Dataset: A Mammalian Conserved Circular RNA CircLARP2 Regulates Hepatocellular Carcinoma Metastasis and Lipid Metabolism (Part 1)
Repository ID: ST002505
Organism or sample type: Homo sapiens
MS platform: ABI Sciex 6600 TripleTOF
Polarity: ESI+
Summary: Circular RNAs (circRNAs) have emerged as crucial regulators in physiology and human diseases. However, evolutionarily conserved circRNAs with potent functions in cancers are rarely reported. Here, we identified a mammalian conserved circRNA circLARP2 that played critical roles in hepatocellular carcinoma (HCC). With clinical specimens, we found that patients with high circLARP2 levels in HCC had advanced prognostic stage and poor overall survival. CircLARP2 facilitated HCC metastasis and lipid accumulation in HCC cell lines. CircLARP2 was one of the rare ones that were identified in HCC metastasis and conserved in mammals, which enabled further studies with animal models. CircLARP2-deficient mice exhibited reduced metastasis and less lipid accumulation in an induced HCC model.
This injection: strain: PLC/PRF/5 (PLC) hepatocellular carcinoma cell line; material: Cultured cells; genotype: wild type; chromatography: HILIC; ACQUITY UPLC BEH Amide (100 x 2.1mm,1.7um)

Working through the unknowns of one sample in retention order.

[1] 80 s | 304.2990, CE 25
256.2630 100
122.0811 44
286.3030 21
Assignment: Composition C21H38N+; not identified further. This scan alone may not settle the call. The spectrum may be mixed.

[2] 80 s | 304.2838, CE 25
304.2838 100 C17H38NO3+ precursor
256.2629 20 C16H34NO+ (loss of CH4O2)
122.0811 8 C4H12NO3+ (loss of C13H26)
286.3005 5
Assignment: Ion formula probably C17H38NO3+. Confidence 0.77. The spectrum may be mixed.

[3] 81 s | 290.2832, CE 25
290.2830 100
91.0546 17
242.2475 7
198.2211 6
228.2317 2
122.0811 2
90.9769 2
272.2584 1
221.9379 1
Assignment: Low-mass fragments fit 91.0546 C7H7+. Possible markers: 91.0546 (benzyl or tropylium).
